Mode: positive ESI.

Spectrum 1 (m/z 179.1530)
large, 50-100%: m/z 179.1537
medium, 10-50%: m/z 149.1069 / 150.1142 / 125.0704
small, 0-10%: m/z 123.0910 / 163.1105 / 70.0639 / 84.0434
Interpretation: Likely formula C11H18N2 ([M+H]+, ion C11H19N2+). Confidence 0.86. It comes off at 3.0 min.
Ranked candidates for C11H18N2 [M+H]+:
2-butan-2-yl-3,5,6-trimethylpyrazine, CCC(C)c1nc(C)c(C)nc1C, p=0.45
CCC(C)c1cnc(C(C)C)cn1, p=0.10
CCCc1nc(C)c(CC)nc1C (in silico), p=0.04
not listed, p=0.41

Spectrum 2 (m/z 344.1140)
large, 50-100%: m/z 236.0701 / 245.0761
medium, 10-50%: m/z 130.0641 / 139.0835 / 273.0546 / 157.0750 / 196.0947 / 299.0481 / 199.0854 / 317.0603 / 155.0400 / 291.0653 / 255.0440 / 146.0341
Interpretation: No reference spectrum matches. No formula scored well. Low-mass fragments fit 157.0750 C10H9N2+, 130.0641 C9H8N+. Often a marker: 130.0641 (indole methylene); isomers are possible. It comes off at 4.5 min.

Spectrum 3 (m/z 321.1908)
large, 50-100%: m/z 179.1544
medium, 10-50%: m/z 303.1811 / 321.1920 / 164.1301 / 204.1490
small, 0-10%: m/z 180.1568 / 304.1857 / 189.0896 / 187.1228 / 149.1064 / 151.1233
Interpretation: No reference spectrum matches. No formula scored well. Neutral losses: H2O to 303.1811. Low-mass fragments fit 149.1064 C9H13N2+. It comes off at 5.6 min.

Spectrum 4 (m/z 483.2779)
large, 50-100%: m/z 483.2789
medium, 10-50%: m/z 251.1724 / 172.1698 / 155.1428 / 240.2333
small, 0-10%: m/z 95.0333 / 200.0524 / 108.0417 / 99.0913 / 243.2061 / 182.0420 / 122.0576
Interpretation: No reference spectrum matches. No formula scored well. Low-mass fragments fit 155.1428 C10H19O+, 99.0913 C5H11N2+. It comes off at 8.9 min.

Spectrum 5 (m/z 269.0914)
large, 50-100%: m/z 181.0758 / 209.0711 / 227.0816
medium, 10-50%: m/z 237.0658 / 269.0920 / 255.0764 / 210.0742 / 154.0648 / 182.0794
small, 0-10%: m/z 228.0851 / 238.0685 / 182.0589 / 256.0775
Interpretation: Likely formula C15H12N2O3 ([M+H]+, ion C15H13N2O3+). It comes off at 8.9 min.

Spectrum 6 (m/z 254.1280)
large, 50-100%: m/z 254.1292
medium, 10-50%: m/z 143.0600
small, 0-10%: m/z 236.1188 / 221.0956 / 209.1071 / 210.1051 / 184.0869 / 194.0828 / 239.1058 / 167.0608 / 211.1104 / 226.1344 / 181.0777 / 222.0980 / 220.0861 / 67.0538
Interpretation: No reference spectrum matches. No formula scored well. Neutral losses: CH3NO to 209.1071. Low-mass fragments fit 143.0600 C9H7N2+, 67.0538 C5H7+. It comes off at 9.0 min.

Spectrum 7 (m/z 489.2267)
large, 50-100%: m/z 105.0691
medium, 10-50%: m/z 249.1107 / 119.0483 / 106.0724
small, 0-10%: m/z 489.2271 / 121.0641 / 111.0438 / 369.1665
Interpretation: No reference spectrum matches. Ranked ion formulas (unconfirmed): C18H37N2O13+ (93% of fragment height). Low-mass fragments fit 105.0691 C8H9+. It comes off at 9.1 min.

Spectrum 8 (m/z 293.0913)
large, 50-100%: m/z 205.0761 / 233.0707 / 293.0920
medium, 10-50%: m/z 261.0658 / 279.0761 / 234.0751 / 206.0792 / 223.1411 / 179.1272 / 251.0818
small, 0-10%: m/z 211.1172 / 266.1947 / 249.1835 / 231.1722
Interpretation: Tentative composition C17H13N2O3+. A better scan would help confirm this. It comes off at 9.6 min.

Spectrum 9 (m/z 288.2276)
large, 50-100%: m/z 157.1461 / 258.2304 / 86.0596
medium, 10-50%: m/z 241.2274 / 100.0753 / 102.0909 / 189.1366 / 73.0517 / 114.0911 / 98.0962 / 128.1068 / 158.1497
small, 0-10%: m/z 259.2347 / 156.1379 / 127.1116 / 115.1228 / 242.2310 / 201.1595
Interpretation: Likely formula C14H29N3O3 ([M+H]+, ion C14H30N3O3+). Confidence 0.73. It comes off at 10.1 min.

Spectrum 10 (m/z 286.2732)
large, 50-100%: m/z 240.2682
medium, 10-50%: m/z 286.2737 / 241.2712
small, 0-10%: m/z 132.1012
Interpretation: Likely formula C17H35NO2 ([M+H]+, ion C17H36NO2+). Likely class: Carboxylic acids and derivatives. Confidence 0.71. It comes off at 11.3 min.
Ranked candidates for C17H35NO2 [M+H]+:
2-(undecylamino)hexanoic acid, CCCCCCCCCCCNC(CCCC)C(=O)O, p=0.23
2-(dodecylamino)pentanoic acid, CCCCCCCCCCCCNC(CCC)C(=O)O, p=0.11
2-(ethylamino)pentadecanoic acid, CCCCCCCCCCCCCC(NCC)C(=O)O, p=0.09
2-(propylamino)tetradecanoic acid, CCCCCCCCCCCCC(NCCC)C(=O)O, p=0.07
2-(11-methyldodecylamino)butanoic acid, CCC(NCCCCCCCCCCC(C)C)C(=O)O, p=0.06
not listed, p=0.44

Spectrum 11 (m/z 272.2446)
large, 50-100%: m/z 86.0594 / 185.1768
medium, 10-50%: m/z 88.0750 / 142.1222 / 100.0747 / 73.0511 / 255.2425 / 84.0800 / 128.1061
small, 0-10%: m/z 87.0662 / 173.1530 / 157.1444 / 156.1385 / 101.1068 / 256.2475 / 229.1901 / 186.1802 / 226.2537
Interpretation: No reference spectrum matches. No formula scored well. Low-mass fragments fit 101.1068 C5H13N2+. It comes off at 12.3 min.

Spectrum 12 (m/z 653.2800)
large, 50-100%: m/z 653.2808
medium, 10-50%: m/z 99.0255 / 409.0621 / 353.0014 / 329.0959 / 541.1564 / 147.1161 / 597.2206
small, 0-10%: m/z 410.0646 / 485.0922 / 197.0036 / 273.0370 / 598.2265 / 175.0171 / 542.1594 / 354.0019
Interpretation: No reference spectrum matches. Ranked ion formulas (unconfirmed): C29H49O14S+ (86% of fragment height). Top candidate: [M+H]+ of C29H48O14S. Low-mass fragments fit 147.1161 C11H15+. It comes off at 17.1 min.

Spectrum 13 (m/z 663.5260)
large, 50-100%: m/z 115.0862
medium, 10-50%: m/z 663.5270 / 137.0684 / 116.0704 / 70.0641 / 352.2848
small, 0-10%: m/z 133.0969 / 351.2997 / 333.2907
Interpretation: Likely formula C37H72N2O6 ([M+Na]+, ion C37H72N2NaO6+). Likely class: Carboxylic acids and derivatives. This ion alone may not settle the call. Confidence 0.89. It comes off at 19.5 min.

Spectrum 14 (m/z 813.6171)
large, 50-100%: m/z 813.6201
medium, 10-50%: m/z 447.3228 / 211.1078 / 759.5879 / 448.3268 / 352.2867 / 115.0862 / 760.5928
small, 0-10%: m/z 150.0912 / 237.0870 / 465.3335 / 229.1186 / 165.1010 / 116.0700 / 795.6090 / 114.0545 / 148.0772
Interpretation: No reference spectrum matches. No formula scored well. Low-mass fragments fit 150.0912 C9H12NO+, 116.0700 C5H10NO2+, 115.0862 C5H11N2O+, 114.0545 C5H8NO2+. It comes off at 20.3 min.

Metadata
Source: Burkholderia
MS platform: impact
Strain: Burkholderia cenocepacia K56-2
Medium: LB
Time: 48 h
Extract: ethyl acetate
Title: Burkholderia trimethoprim LB
Keywords: Burkholderia, Trimethoprim
